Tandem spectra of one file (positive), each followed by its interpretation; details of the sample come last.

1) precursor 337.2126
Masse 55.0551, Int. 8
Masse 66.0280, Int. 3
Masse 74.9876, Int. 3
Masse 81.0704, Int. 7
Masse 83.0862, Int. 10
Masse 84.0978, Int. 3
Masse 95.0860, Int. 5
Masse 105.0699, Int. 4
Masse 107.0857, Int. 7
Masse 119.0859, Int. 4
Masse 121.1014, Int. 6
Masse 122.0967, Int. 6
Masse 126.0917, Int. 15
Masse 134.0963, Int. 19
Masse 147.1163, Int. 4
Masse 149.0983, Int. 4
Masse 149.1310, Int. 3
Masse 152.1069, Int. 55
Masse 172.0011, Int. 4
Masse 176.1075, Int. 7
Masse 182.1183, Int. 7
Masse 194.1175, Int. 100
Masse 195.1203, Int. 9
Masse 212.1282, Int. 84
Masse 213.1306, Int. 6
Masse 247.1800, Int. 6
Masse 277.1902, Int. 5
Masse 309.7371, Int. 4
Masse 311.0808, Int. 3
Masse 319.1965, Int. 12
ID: Best ion formula, uncertain: C21H30NaO2+. This ion alone may not settle the call. Some main peaks are unassigned, so the spectrum may be mixed. Retention 3.7 min.

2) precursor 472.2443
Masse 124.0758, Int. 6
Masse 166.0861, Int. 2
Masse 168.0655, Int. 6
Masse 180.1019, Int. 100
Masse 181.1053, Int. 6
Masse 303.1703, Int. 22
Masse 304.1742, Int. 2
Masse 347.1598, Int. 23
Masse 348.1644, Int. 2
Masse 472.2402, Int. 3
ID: Low-mass fragments fit 168.0655 C8H10NO3+, 124.0758 C7H10NO+. Tentative formulas, best first: C25H34N3O6+, score 0.43. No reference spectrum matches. Retention 3.7 min.

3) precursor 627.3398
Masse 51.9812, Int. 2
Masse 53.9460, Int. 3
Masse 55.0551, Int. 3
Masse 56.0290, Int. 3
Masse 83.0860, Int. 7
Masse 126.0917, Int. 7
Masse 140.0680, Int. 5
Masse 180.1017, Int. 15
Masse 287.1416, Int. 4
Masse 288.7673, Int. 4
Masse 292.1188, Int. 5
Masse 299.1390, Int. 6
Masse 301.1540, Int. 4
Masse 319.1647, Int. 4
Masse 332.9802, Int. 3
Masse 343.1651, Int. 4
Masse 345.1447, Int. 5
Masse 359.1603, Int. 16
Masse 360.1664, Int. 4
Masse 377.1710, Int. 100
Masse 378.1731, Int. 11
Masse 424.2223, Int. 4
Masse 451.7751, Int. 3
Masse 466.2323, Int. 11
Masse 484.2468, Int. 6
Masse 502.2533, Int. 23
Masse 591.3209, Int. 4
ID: Best ion formula, uncertain: C33H47N4O8+. Estimated probability 0.63. Retention 3.7 min.
Peak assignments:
- m/z 83.0860 C6H11+
- m/z 126.0917 C7H12NO+
- m/z 180.1017 C10H14NO2+
- m/z 292.1188 C15H18NO5+
- m/z 299.1390 C17H19N2O3+
- m/z 343.1651 C19H23N2O4+
- m/z 345.1447 C18H21N2O5+
- m/z 359.1603 C19H23N2O5+
- m/z 377.1710 C19H25N2O6+
- m/z 466.2323 C23H34N2O8+•

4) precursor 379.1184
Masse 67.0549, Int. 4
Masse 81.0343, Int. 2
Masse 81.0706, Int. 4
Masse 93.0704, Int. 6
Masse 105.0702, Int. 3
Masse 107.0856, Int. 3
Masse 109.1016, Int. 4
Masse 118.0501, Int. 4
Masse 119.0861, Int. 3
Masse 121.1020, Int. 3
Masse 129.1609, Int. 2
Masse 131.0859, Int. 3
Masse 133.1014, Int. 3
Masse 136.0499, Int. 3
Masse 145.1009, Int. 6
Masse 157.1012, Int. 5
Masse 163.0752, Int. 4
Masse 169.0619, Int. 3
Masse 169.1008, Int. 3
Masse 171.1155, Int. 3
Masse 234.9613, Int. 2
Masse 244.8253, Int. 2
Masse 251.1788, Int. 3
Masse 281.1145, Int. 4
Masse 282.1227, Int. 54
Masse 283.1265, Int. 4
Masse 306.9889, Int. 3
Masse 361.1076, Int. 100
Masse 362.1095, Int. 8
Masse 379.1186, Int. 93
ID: Precursor loses H2O to 361.1076. Low-mass fragments fit 145.1009 C11H13+, 93.0704 C7H9+. Tentative formulas, best first: C17H24NaO6S+, score 0.20. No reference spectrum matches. Retention 3.7 min.

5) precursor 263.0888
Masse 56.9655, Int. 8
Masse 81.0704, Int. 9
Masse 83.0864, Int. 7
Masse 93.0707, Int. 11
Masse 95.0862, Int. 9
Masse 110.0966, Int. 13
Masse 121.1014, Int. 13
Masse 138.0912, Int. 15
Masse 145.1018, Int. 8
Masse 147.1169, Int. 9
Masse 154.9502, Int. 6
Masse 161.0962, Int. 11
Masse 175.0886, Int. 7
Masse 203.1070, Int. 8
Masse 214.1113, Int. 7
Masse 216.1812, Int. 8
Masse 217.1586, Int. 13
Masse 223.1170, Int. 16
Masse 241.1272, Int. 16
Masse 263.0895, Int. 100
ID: Best ion formula, uncertain: C12H16NaO5+. This scan alone may not settle the call. Retention 3.8 min.

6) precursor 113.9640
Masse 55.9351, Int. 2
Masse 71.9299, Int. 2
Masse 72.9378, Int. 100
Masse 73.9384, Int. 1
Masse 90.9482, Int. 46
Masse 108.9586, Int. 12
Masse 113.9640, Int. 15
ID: Probably not a sample metabolite as such: iron adduct ion, FeC2H4NO+. Estimated probability 0.97. Retention 3.8 min.

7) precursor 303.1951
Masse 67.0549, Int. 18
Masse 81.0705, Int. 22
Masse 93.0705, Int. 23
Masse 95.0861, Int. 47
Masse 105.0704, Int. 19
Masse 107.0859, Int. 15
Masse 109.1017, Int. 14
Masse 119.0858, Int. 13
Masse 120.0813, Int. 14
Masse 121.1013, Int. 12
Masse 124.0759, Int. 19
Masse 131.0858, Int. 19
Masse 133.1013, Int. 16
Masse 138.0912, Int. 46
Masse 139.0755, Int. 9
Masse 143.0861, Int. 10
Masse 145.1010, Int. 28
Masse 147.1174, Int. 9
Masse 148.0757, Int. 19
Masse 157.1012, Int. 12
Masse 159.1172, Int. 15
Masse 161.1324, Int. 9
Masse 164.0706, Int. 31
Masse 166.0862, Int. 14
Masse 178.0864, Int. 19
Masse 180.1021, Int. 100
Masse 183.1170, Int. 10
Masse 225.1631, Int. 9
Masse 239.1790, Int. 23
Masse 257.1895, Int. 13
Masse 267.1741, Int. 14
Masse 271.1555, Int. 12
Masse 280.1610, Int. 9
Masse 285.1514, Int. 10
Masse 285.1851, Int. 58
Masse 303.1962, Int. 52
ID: Precursor loses H2O to 285.1851, 2 H2O to 267.1741, CH2O2 to 257.1895, CH2O2 + H2O to 239.1790. Low-mass fragments fit 161.1324 C12H17+, 159.1172 C12H15+, 157.1012 C12H13+, 147.1174 C11H15+, 145.1010 C11H13+, 143.0861 C11H11+, 139.0755 C8H11O2+, 138.0912 C8H12NO+, 133.1013 C10H13+, 131.0858 C10H11+, 124.0759 C7H10NO+, 119.0858 C9H11+, 109.1017 C8H13+, 107.0859 C8H11+, 105.0704 C8H9+, 95.0861 C7H11+, 93.0705 C7H9+. No confident formula. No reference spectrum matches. Retention 3.8 min.

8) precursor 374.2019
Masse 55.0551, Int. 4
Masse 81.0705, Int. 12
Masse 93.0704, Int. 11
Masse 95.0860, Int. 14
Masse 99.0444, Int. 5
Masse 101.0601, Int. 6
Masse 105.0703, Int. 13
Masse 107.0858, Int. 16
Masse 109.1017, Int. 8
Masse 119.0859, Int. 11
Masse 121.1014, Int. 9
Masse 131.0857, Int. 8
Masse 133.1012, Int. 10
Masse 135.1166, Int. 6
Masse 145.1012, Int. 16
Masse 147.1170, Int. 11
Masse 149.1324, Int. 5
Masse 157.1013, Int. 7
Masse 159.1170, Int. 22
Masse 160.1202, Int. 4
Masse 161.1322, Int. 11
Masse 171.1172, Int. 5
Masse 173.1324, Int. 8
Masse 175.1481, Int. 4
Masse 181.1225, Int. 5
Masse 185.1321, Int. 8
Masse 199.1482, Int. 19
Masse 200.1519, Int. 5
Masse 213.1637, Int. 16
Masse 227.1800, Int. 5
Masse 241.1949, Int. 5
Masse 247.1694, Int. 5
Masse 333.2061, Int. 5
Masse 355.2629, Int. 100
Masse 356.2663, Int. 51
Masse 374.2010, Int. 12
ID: Low-mass fragments fit 173.1324 C13H17+, 171.1172 C13H15+, 161.1322 C12H17+, 159.1170 C12H15+, 157.1013 C12H13+, 149.1324 C11H17+, 147.1170 C11H15+, 145.1012 C11H13+, 135.1166 C10H15+, 133.1012 C10H13+, 131.0857 C10H11+, 119.0859 C9H11+, 109.1017 C8H13+, 107.0858 C8H11+, 105.0703 C8H9+, 101.0601 C5H9O2+, 99.0444 C5H7O2+, 95.0860 C7H11+, 93.0704 C7H9+. No confident formula. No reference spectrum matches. Retention 3.8 min.

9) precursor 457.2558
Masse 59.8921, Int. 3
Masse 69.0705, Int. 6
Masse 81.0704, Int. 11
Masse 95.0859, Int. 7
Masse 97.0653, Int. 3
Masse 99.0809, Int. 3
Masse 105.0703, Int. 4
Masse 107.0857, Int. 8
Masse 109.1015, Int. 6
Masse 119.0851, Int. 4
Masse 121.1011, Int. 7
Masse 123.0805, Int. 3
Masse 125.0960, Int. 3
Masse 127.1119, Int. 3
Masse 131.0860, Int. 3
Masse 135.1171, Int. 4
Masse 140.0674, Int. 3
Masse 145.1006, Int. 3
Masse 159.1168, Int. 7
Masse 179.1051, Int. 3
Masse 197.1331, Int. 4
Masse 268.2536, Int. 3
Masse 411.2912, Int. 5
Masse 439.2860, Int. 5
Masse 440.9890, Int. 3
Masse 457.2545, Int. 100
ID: Best ion formula, uncertain: C25H38NaO6+. Estimated probability 0.53. Retention 3.8 min.
Peak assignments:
- m/z 69.0705 C5H9+
- m/z 81.0704 C6H9+
- m/z 95.0859 C7H11+
- m/z 97.0653 C6H9O+
- m/z 99.0809 C6H11O+
- m/z 105.0703 C8H9+
- m/z 107.0857 C8H11+
- m/z 109.1015 C8H13+
- m/z 119.0851 C9H11+
- m/z 123.0805 C8H11O+
- m/z 125.0960 C8H13O+
- m/z 127.1119 C8H15O+
- m/z 131.0860 C10H11+
- m/z 135.1171 C10H15+
- m/z 145.1006 C11H13+
- m/z 159.1168 C12H15+
- m/z 179.1051 C9H16NaO2+
- m/z 197.1331 C15H17+
- m/z 457.2545 C25H38NaO6+ (precursor)

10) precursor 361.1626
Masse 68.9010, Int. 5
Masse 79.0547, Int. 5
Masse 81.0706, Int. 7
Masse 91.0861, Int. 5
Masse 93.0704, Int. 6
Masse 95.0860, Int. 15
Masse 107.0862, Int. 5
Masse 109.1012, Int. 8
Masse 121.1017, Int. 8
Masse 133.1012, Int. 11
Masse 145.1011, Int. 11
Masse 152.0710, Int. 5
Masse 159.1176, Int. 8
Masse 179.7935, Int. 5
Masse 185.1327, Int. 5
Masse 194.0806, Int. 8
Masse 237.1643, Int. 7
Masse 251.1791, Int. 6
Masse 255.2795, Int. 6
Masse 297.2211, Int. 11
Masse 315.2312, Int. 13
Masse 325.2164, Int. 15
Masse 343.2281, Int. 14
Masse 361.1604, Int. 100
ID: Best ion formula, uncertain: C18H26NaO6+. This ion alone may not settle the call. Retention 3.8 min.

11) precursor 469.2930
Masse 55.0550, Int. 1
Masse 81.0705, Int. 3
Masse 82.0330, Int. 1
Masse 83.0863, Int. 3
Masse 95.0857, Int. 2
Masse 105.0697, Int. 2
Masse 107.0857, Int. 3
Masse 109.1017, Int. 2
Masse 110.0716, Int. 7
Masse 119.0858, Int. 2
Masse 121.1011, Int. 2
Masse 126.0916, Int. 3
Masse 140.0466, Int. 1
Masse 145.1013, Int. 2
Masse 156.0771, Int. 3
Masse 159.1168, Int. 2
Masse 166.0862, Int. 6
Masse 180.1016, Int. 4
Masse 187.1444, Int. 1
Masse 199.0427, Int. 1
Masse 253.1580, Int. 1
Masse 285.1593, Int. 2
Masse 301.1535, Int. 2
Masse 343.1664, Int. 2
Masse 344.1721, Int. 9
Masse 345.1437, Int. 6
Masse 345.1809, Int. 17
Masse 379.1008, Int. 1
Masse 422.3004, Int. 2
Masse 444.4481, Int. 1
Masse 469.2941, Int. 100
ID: Best ion formula, uncertain: C27H42NaO5+. This ion alone may not settle the call. Retention 3.8 min.

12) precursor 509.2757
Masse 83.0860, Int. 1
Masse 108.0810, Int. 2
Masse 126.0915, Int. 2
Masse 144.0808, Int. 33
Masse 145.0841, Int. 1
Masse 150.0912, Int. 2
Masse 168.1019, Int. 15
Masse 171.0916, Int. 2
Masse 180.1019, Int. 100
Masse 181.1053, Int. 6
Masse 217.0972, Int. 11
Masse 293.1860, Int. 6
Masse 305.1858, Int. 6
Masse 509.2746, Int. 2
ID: Best ion formula, uncertain: C28H37N4O5+. This ion alone may not settle the call. Estimated probability 0.57. Retention 3.9 min.
Peak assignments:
- m/z 144.0808 C10H10N+
- m/z 168.1019 C9H14NO2+
- m/z 180.1019 C10H14NO2+
- m/z 217.0972 C12H13N2O2+
- m/z 293.1860 C16H25N2O3+
- m/z 305.1858 C17H25N2O3+
- m/z 509.2746 C28H37N4O5+ (precursor)

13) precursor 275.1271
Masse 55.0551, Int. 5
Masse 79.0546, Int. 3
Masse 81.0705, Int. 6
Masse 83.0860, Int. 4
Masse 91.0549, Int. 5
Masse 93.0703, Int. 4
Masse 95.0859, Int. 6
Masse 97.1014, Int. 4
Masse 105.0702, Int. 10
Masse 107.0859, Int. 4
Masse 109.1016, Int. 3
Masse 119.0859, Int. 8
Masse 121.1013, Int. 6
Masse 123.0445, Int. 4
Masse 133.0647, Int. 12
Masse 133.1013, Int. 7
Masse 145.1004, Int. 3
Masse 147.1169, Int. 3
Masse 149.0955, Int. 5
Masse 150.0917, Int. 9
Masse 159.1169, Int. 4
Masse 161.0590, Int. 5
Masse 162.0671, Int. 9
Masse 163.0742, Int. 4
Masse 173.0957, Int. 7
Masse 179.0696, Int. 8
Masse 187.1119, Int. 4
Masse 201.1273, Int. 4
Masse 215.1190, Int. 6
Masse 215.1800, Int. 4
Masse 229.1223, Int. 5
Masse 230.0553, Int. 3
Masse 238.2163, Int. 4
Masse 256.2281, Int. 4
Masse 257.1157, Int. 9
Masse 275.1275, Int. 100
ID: Best ion formula, uncertain: C16H19O4+. Estimated probability 0.87. Retention 3.9 min.
Peak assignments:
- m/z 55.0551 C4H7+
- m/z 79.0546 C6H7+ loss of C10H12O4
- m/z 81.0705 C6H9+ loss of C10H10O4
- m/z 83.0860 C6H11+ loss of C10H8O4
- m/z 91.0549 C7H7+ loss of C9H12O4
- m/z 93.0703 C7H9+ loss of C9H10O4
- m/z 95.0859 C7H11+ loss of C9H8O4
- m/z 97.1014 C7H13+ loss of C9H6O4
- m/z 105.0702 C8H9+ loss of C8H10O4
- m/z 107.0859 C8H11+ loss of C8H8O4
- m/z 109.1016 C8H13+ loss of C8H6O4
- m/z 119.0859 C9H11+ loss of C7H8O4
- m/z 123.0445 C7H7O2+ loss of C9H12O2
- m/z 133.0647 C9H9O+ loss of C7H10O3
- m/z 133.1013 C10H13+ loss of C6H6O4
- m/z 145.1004 C11H13+ loss of C5H6O4
- m/z 147.1169 C11H15+ loss of C5H4O4
- m/z 149.0955 C10H13O+ loss of C6H6O3
- m/z 159.1169 C12H15+ loss of C4H4O4
- m/z 161.0590 C10H9O2+ loss of C6H10O2
- m/z 162.0671 C10H10O2+•
- m/z 173.0957 C12H13O+ loss of C4H6O3
- m/z 179.0696 C10H11O3+ loss of C6H8O
- m/z 187.1119 C13H15O+ loss of C3H4O3
- m/z 201.1273 C14H17O+ loss of C2H2O3
- m/z 229.1223 C15H17O2+ loss of CH2O2
- m/z 275.1275 C16H19O4+ (precursor)

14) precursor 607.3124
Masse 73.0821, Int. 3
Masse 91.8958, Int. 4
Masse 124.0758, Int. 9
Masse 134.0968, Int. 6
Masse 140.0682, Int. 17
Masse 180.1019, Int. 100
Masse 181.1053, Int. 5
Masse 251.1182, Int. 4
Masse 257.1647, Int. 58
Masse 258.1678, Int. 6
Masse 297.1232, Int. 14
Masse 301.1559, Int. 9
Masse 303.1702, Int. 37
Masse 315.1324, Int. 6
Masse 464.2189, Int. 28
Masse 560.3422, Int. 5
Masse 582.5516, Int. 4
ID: Best ion formula, uncertain: C33H43N4O7+. Estimated probability 0.72. Retention 3.9 min.
Peak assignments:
- m/z 124.0758 C7H10NO+
- m/z 134.0968 C9H12N+
- m/z 180.1019 C10H14NO2+
- m/z 257.1647 C16H21N2O+
- m/z 297.1232 C17H17N2O3+
- m/z 301.1559 C17H21N2O3+
- m/z 303.1702 C17H23N2O3+
- m/z 464.2189 C26H30N3O5+ loss of C7H13NO2

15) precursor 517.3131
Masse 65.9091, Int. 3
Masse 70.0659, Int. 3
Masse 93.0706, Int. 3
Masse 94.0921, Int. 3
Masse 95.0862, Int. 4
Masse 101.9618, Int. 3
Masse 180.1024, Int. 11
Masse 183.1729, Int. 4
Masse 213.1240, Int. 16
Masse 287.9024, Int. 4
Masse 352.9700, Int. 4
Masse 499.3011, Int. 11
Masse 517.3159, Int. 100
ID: Tentative formulas, best first: C25H45N2O9+, score 0.13. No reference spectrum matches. Retention 3.9 min.

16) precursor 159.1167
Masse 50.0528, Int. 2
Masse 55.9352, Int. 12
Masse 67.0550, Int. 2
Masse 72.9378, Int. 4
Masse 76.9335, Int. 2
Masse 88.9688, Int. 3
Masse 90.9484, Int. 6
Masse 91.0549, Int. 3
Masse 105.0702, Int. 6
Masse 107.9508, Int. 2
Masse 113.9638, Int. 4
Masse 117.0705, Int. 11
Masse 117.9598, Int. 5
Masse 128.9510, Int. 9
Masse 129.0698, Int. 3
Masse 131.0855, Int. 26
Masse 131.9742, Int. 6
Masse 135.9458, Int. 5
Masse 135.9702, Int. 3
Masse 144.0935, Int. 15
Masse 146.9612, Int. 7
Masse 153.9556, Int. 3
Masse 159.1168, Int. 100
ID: Best ion formula, uncertain: C12H15+. This scan alone may not settle the call. Retention 3.9 min.

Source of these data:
Source: Rattus norvegicus
Mass spectrometer: Q Exactive
Preparation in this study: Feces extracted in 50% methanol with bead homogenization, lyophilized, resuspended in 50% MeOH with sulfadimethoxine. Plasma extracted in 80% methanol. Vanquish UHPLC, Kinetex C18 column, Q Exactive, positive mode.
Treatment: prebiotic diet (GOS and polydextrose)
Extract: methanol-water methanol-water (1:1)
Material: feces
Sleep: ad libitum
Time: time point 3
Strain: Sprague Dawley
Latitude and longitude as deposited: 42.06 N, 87.67 W
Method: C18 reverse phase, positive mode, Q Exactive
Data set: ONR Primary - Stool and Plasma
